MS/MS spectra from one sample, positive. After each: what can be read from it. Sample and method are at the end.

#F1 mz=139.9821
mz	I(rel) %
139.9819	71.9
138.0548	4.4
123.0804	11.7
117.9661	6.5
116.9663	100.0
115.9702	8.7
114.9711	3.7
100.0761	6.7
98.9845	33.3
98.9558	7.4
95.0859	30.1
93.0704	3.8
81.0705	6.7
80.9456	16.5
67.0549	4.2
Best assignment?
Formula: undetermined. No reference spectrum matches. Elutes at 168 s.

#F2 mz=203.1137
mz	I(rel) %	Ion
203.1135	100.0	precursor
186.0874	15.9	C7H12N3O3+ (NH3 lost)
181.9507	17.9
175.1187	62.8	C6H15N4O2+ (CO lost)
163.9399	9.8
158.0923	33.0	C6H12N3O2+ (CH3NO lost)
149.0232	11.5
146.9608	8.8
144.0653	79.0	C6H10NO3+ (CH5N3 lost)
139.9819	86.8
138.9853	9.2
137.9706	12.4
119.9603	9.6
116.9663	8.5
116.0708	27.8	C5H10NO2+ (C2H5N3O lost)
115.0869	16.6	C5H11N2O+ (C2H4N2O2 lost)
112.0871	11.7	C5H10N3+ (C2H5NO3 lost)
102.0916	15.9	C5H12NO+
101.9498	12.8
98.0604	12.7	C5H8NO+
70.0658	18.8	C4H8N+
60.0563	17.9
Identity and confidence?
Ion formula C7H15N4O3+; adduct and structure open. Elutes at 169 s.

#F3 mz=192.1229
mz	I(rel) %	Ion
192.1225	19.3	precursor
170.9726	3.5
167.9767	24.1
139.9818	19.8
119.0898	6.0
118.0863	100.0	C5H12NO2+ (C3H6O2 lost)
116.9663	11.1
Which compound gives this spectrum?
Ion C8H18NO4+, likely [M+H]+ of C8H17NO4; structure open. Likely class: Carboxylic acids and derivatives. Elutes at 169 s.
Possible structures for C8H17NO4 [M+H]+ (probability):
  methyl 3-[bis(2-hydroxyethyl)amino]propanoate, COC(=O)CCN(CCO)CCO: 0.39
  3-[bis(2-hydroxyethyl)amino]-2-methylpropanoic acid, CC(CN(CCO)CCO)C(=O)O: 0.06
  none of these: 0.55

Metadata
Instrument: Q Exactive
Preparation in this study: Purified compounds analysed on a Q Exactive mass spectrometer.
Method: Q Exactive
Run type: standard
Data set: Theonella swinhoei standards
Repository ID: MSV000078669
